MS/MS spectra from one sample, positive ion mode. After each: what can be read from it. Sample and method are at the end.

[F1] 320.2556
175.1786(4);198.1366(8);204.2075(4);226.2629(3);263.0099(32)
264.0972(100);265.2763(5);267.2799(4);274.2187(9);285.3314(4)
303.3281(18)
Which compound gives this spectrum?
Best ion formula, uncertain: C18H35NNaO2+. Another ion of the same compound would help confirm this. Some main peaks are unassigned, so the spectrum may be mixed. Retention time: 939 s.

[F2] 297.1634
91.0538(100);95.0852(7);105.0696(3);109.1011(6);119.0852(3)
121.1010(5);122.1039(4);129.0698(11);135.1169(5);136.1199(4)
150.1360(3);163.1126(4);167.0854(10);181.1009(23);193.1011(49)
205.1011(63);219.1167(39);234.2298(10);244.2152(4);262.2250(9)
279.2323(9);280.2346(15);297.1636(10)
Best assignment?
Best ion formula, uncertain: C23H21+. This scan alone may not settle the call. Estimated probability 0.87. Retention time: 939 s.
Annotated peaks: 91.0538 C7H7+; 95.0852 C7H11+; 109.1011 C8H13+; 121.1010 C9H13+; 129.0698 C10H9+; 167.0854 C13H11+; 181.1009 C14H13+; 193.1011 C15H13+; 205.1011 C16H13+; 219.1167 C17H15+; 297.1636 C23H21+ precursor

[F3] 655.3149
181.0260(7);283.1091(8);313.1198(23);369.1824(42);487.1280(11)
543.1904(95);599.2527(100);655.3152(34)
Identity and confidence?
Neutral losses: C4H8 to 599.2527. Tentative formulas, best first: C40H44N2NaO5+ 0.20. Retention time: 942 s.

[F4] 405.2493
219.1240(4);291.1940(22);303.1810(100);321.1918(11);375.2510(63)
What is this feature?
Tentative formulas, best first: C21H33N4O4+ 0.17. Retention time: 947 s.

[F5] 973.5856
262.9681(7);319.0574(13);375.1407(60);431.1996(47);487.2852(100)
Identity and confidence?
Best ion formula, uncertain: C58H87O8P2+. This scan alone may not settle the call. Estimated probability 0.82. Retention time: 952 s.
Annotated peaks: 487.2852 C32H39O4+
Ranked candidates for C29H43O4P [2M+H]+: 30% CC(C)(C)c1cc2c(c(C(C)(C)C)c1)OP(=O)(O)Oc1c(cc(C(C)(C)C)cc1C(C)(C)C)C2; 70% none of these

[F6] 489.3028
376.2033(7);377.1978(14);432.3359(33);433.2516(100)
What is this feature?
Ion C29H44O4P+, likely [M+H]+ of C29H43O4P; structure open. What was isolated is the M+2 isotope of that ion. Estimated probability 0.81. Retention time: 953 s.

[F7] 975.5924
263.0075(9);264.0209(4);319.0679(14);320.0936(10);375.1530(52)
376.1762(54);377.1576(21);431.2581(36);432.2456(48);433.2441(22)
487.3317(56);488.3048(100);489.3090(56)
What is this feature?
Best ion formula, uncertain: C58H87O8P2+. What was isolated is the M+2 isotope of that ion. Estimated probability 0.77. Retention time: 955 s.

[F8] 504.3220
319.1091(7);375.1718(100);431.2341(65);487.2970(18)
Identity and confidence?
Ion C29H47NO4P+, likely [M+NH4]+ of C29H43O4P; structure open. Estimated probability 0.74. Retention time: 956 s.
Annotated peaks: 319.1091 C17H20O4P+; 375.1718 C21H28O4P+; 431.2341 C25H36O4P+; 487.2970 C29H44O4P+
Ranked candidates for C29H43O4P [M+NH4]+: 37% CC(C)(C)c1cc2c(c(C(C)(C)C)c1)OP(=O)(O)Oc1c(cc(C(C)(C)C)cc1C(C)(C)C)C2; 63% none of these

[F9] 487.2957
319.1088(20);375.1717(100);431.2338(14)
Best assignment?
Tentatively CC(C)(C)c1cc2c(c(C(C)(C)C)c1)OP(=O)(O)Oc1c(cc(C(C)(C)C)cc1C(C)(C)C)C2 (C29H43O4P, [M+H]+). Estimated probability 0.54. Retention time: 957 s.
Annotated peaks: 319.1088 C17H20O4P+; 375.1717 C21H28O4P+; 431.2338 C25H36O4P+
Ranked candidates for C29H43O4P [M+H]+: 54% CC(C)(C)c1cc2c(c(C(C)(C)C)c1)OP(=O)(O)Oc1c(cc(C(C)(C)C)cc1C(C)(C)C)C2; 4% CC(C)(C)c1ccc2c(C(C)(C)C)c1Cc1c(C(C)(C)C)ccc(c1C(C)(C)C)OP(=O)(O)O2; 4% COP1(=O)Oc2c(cc(C(C)(C)C)cc2C(C)(C)C)-c2cc(C(C)(C)C)cc(C(C)(C)C)c2O1; 4% CC(C)(C)c1cc2c(c(C(C)(C)C)c1)Cc1c(cc(C(C)(C)C)cc1C(C)(C)C)OP(=O)(O)O2; 34% none of these

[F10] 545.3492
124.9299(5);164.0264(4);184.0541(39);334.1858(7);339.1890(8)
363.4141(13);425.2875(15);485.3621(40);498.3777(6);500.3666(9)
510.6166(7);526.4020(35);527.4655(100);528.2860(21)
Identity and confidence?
Best ion formula, uncertain: C31H50N2O4P+. Another ion of the same compound would help confirm this. Some main peaks are unassigned, so the spectrum may be mixed. Retention time: 963 s.

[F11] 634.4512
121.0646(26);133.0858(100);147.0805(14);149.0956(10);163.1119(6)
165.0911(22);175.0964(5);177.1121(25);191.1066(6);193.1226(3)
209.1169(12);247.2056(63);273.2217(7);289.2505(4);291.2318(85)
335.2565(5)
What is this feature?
Tentatively Nonoxynol-9, CCCCCCCCCc1ccc(OCCOCCOCCOCCOCCOCCOCCOCCOCCO)cc1 (C33H60O10, [M+NH4]+). Estimated probability 0.66. Retention time: 972 s.
Annotated peaks: 121.0646 C8H9O+; 133.0858 C6H13O3+; 147.0805 C10H11O+; 149.0956 C10H13O+; 163.1119 C11H15O+; 165.0911 C10H13O2+; 175.0964 C8H15O4+; 177.1121 C8H17O4+; 191.1066 C12H15O2+; 209.1169 C12H17O3+; 247.2056 C17H27O+; 273.2217 C19H29O+; 291.2318 C19H31O2+; 335.2565 C21H35O3+
Ranked candidates for C33H60O10 [M+NH4]+: 66% Nonoxynol-9, CCCCCCCCCc1ccc(OCCOCCOCCOCCOCCOCCOCCOCCOCCO)cc1; 6% CCC(C)CC(C)(CC)c1ccc(OCCOCCOCCOCCOCCOCCOCCOCCOCCO)cc1; 5% CCC(C)CCC(CC)c1ccc(OCCOCCOCCOCCOCCOCCOCCOCCOCCO)cc1; 4% CCCCCCC(C)(C)c1ccc(OCCOCCOCCOCCOCCOCCOCCOCCOCCO)cc1; 19% none of these

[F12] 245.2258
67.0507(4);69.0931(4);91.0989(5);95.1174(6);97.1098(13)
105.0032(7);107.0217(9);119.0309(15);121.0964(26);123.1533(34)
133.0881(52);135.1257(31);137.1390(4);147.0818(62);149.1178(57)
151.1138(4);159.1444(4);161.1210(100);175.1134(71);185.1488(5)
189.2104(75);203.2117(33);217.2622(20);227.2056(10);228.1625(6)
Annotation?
Composition C18H29+; not identified further. This scan alone may not settle the call. Some main peaks are unassigned, so the spectrum may be mixed. Retention time: 974 s.

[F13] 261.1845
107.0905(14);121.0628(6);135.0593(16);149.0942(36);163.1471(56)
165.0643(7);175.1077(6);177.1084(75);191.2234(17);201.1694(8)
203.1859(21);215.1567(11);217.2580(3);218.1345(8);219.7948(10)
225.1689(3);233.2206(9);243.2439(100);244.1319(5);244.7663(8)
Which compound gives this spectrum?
Best ion formula, uncertain: C17H25O2+. This scan alone may not settle the call. Some main peaks are unassigned, so the spectrum may be mixed. Retention time: 976 s.

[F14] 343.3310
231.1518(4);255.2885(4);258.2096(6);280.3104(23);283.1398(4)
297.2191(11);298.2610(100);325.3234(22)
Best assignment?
Best ion formula, uncertain: C20H43N2O2+. Retention time: 977 s.

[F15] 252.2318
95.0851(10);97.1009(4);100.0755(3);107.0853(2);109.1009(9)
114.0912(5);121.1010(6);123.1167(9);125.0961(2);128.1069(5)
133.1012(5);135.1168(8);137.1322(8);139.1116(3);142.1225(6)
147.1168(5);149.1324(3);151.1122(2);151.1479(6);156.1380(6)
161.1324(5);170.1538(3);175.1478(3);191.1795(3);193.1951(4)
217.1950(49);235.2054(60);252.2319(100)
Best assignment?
Ion C16H30NO+, likely [M+H]+ of C16H29NO; structure open. Likely class: Fatty Acyls. Estimated probability 0.85. Retention time: 978 s.
Annotated peaks: 95.0851 C7H11+; 97.1009 C7H13+; 100.0755 C5H10NO+; 109.1009 C8H13+; 114.0912 C6H12NO+; 121.1010 C9H13+; 123.1167 C9H15+; 125.0961 C8H13O+; 128.1069 C7H14NO+; 133.1012 C10H13+; 135.1168 C10H15+; 137.1322 C10H17+; 139.1116 C9H15O+; 142.1225 C8H16NO+; 149.1324 C11H17+; 151.1479 C11H19+; 156.1380 C9H18NO+; 170.1538 C10H20NO+; 175.1478 C13H19+; 191.1795 C14H23+; 193.1951 C14H25+; 217.1950 C16H25+; 235.2054 C16H27O+; 252.2319 C16H30NO+ precursor

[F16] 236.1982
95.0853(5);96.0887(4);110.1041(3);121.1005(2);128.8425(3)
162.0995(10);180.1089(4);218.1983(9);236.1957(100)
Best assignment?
By mass alone: 121.1005 C9H13+. Retention time: 981 s.

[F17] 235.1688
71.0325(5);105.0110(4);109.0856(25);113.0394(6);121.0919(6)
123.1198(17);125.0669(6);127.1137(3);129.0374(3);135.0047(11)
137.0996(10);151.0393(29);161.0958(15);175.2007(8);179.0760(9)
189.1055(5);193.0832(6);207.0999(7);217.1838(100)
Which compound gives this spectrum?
Best ion formula, uncertain: C15H23O2+. Some main peaks are unassigned, so the spectrum may be mixed. Retention time: 984 s.

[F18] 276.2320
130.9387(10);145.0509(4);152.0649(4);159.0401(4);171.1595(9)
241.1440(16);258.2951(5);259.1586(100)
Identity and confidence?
Composition C18H30NO+; not identified further. This scan alone may not settle the call. Some main peaks are unassigned, so the spectrum may be mixed. Retention time: 989 s.

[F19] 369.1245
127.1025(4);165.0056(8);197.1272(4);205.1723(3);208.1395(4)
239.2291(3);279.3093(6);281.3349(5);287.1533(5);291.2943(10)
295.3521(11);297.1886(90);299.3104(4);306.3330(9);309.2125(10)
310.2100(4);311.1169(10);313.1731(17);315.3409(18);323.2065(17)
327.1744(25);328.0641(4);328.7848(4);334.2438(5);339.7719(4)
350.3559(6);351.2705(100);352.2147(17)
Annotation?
Best ion formula, uncertain: C21H22O4P+. This scan alone may not settle the call. Some main peaks are unassigned, so the spectrum may be mixed. Retention time: 990 s.

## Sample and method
Organism or sample type: Homo sapiens
Mass spectrometer: LTQ Orbitrap Velos
Preparation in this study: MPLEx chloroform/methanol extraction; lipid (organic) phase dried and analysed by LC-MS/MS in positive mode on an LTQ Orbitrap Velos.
Sample: time: 12 hours; method: lipidomics, positive mode; treatment: MERS-CoV expressing RFP infection; material: Calu-3 2B4 cells
Data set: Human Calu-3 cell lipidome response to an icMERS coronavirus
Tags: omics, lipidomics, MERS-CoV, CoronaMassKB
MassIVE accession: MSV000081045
